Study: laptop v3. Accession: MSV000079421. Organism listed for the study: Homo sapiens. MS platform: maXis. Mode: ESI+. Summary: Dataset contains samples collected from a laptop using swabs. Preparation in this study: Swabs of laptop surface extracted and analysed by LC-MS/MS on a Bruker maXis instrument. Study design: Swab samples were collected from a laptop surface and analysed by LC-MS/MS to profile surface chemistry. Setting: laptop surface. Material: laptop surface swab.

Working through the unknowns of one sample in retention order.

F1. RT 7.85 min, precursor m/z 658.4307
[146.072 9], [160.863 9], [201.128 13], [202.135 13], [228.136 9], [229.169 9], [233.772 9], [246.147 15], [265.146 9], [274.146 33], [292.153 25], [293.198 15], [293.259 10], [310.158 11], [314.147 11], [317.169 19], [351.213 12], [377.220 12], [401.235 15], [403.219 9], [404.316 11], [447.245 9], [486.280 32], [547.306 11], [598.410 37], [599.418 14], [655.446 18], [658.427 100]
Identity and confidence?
Precursor loses C2H4O2 to 598.410.

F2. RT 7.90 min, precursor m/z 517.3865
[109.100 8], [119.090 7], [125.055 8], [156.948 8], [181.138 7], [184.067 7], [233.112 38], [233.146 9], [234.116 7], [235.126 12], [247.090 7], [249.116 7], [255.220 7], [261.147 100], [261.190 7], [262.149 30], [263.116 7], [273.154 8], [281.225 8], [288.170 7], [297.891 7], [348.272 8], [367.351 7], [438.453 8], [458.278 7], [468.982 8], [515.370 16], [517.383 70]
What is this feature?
Ion C30H54NaO5+, likely [M+Na]+ of C30H54O5; structure open. A better scan would help confirm this.
Peak formulas, by exact mass: m/z 109.100 C8H13+; m/z 517.383 C30H54NaO5+ (precursor)

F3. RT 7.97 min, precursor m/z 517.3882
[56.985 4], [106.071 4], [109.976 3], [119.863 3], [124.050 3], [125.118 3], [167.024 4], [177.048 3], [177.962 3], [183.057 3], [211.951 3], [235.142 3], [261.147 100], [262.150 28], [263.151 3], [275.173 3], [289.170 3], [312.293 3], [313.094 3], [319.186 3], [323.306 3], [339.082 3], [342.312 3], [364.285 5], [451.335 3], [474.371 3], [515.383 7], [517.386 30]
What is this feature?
Best ion formula, uncertain: C32H53O5+.
Peak formulas, by exact mass: m/z 261.147 C16H21O3+

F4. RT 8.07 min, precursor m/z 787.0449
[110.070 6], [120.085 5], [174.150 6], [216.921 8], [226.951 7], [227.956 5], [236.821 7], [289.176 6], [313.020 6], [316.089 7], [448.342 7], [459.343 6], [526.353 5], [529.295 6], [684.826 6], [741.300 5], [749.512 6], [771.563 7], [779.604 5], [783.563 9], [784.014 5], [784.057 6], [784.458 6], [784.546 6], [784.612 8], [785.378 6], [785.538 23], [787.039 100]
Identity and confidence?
Fragments with one fitting formula: 174.150 C9H20NO2+.

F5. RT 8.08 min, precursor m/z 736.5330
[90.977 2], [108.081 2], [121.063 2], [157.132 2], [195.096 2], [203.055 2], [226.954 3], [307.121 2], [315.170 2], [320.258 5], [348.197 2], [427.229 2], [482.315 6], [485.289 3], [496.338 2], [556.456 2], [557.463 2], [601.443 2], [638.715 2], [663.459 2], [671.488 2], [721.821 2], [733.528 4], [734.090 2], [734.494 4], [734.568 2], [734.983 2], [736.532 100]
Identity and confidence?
Composition C40H75NNaO9+; not identified further. Another ion of the same compound would help confirm this.

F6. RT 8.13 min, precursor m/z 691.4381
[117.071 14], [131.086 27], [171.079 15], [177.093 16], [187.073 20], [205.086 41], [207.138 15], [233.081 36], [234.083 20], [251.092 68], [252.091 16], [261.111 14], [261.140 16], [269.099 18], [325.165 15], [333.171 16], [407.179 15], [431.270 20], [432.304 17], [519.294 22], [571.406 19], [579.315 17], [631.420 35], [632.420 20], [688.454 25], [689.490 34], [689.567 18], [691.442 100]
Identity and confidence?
Precursor loses C2H4O2 to 631.420. Fragments with one fitting formula: 131.086 C10H11+, 117.071 C9H9+.

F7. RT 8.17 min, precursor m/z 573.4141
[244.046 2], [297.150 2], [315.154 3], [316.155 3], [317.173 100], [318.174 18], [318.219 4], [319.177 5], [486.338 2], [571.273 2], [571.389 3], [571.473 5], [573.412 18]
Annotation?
Ion C33H58NaO6+, likely [M+Na]+ of C33H58O6; structure open.
Peak formulas, by exact mass: m/z 317.173 C17H26NaO4+; m/z 573.412 C33H58NaO6+ (precursor)

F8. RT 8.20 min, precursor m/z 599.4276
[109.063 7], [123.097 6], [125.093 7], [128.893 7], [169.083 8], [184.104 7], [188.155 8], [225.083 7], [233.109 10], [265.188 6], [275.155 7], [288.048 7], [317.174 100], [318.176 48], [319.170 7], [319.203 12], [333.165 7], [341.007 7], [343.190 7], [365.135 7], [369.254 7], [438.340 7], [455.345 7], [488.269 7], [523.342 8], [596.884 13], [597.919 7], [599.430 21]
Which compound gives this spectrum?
Best ion formula, uncertain: C35H60NaO6+.
Peak formulas, by exact mass: m/z 109.063 C5H10NaO+; m/z 125.093 C6H14NaO+; m/z 169.083 C7H14NaO3+; m/z 599.430 C35H60NaO6+ (precursor)

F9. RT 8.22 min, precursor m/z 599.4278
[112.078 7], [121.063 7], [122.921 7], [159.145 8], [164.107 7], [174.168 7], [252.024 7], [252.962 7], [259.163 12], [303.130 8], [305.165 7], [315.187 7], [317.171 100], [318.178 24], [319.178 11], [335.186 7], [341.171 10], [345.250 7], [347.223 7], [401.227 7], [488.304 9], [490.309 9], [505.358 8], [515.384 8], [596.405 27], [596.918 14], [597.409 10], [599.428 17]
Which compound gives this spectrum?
Best ion formula, uncertain: C35H60NaO6+.
Peak formulas, by exact mass: m/z 121.063 C6H10NaO+; m/z 317.171 C17H26NaO4+; m/z 318.178 C17H27NaO4+•; m/z 335.186 C19H27O5+; m/z 341.171 C19H26NaO4+; m/z 347.223 C21H31O4+; m/z 599.428 C35H60NaO6+ (precursor)

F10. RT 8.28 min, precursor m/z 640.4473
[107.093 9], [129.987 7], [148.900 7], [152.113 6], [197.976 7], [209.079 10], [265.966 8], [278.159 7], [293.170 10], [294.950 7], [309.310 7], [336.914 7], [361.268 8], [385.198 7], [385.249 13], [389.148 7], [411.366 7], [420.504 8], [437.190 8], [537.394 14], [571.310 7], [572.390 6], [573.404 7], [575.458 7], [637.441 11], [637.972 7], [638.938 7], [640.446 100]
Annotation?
Best ion formula, uncertain: C37H64NNaO4P+. A better scan would help confirm this.

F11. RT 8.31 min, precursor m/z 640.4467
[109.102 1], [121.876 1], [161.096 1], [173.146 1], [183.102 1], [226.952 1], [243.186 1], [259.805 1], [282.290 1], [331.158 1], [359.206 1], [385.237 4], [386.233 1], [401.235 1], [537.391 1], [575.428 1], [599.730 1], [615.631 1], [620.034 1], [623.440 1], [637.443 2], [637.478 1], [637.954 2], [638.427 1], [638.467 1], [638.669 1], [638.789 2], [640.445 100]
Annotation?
Best ion formula, uncertain: C37H64NNaO4P+. A better scan would help confirm this.

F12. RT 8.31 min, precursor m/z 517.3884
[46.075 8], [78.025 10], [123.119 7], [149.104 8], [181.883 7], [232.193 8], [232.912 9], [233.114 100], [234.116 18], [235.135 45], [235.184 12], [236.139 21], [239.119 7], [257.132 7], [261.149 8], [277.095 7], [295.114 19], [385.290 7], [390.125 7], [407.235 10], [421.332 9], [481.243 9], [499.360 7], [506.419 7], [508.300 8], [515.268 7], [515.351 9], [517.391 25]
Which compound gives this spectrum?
Ion C30H54NaO5+, likely [M+Na]+ of C30H54O5; structure open. A better scan would help confirm this.
Peak formulas, by exact mass: m/z 233.114 C12H18NaO3+; m/z 261.149 C16H21O3+; m/z 385.290 C20H42NaO5+; m/z 421.332 C26H45O4+ loss of C4H9NaO; m/z 517.391 C30H54NaO5+ (precursor)

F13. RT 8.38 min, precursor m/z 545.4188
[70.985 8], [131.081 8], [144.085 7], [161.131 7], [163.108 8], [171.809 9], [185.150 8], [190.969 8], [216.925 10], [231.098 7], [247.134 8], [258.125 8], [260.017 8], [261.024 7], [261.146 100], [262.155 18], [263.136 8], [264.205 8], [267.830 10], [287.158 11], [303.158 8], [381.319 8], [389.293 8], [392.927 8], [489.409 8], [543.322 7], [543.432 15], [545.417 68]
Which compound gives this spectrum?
Best ion formula, uncertain: C32H58NaO5+. A better scan would help confirm this.
Peak formulas, by exact mass: m/z 231.098 C12H16NaO3+; m/z 247.134 C15H19O3+; m/z 261.146 C14H22NaO3+; m/z 303.158 C16H24NaO4+; m/z 545.417 C32H58NaO5+ (precursor)

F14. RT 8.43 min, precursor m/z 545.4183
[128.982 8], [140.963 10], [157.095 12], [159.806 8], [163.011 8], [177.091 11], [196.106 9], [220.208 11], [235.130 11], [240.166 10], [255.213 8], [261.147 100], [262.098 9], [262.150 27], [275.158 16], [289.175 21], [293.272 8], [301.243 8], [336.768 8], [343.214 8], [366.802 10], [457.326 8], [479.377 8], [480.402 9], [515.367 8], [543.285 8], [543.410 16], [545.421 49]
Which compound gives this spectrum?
Best ion formula, uncertain: C32H58NaO5+. A better scan would help confirm this.
Peak formulas, by exact mass: m/z 128.982 C4HO5+; m/z 177.091 C11H13O2+; m/z 235.130 C12H20NaO3+; m/z 457.326 C27H46NaO4+ loss of C5H12O; m/z 515.367 C30H52NaO5+ loss of C2H6; m/z 545.421 C32H58NaO5+ (precursor)

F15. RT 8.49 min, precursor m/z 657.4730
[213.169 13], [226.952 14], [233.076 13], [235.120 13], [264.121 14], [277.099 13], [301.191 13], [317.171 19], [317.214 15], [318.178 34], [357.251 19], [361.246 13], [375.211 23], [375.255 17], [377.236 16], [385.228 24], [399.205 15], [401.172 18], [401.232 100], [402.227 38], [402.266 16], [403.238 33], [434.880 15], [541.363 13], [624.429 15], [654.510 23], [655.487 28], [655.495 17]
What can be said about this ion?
Best ion formula, uncertain: C38H66NaO7+. A better scan would help confirm this. Much of the strong signal is not assigned to this ion.

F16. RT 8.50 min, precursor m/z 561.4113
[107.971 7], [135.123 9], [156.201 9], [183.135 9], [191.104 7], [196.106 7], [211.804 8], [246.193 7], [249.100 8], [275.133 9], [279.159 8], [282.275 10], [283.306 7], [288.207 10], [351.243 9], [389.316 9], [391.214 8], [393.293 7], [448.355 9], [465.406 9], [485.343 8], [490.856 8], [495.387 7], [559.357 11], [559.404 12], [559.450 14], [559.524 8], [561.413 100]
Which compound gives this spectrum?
Best ion formula, uncertain: C34H57O6+. A better scan would help confirm this.

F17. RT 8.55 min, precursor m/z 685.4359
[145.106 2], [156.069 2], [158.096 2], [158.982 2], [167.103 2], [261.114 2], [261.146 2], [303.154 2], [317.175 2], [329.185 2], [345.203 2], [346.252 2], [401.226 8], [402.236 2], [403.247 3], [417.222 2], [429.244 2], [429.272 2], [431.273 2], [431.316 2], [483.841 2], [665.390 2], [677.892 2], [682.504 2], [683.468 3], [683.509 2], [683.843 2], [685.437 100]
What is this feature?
Best ion formula, uncertain: C42H63NaO4P+. Another ion of the same compound would help confirm this.

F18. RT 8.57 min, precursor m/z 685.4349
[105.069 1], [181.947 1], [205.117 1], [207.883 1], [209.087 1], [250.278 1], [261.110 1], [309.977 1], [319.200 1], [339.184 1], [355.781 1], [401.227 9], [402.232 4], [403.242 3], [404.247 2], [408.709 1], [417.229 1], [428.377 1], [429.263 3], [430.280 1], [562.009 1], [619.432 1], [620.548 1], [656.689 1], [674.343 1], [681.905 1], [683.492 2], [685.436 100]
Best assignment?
Best ion formula, uncertain: C42H63NaO4P+. Another ion of the same compound would help confirm this.

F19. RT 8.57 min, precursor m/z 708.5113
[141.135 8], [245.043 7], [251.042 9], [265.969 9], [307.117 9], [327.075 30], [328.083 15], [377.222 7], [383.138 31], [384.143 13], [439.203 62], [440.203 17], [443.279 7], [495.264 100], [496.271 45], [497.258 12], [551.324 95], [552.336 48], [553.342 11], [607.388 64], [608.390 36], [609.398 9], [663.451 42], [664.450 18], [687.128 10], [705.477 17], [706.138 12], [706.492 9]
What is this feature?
Precursor loses C2H7N to 663.451. Tentative formulas, best first: C37H76NO7P2+ 0.11.
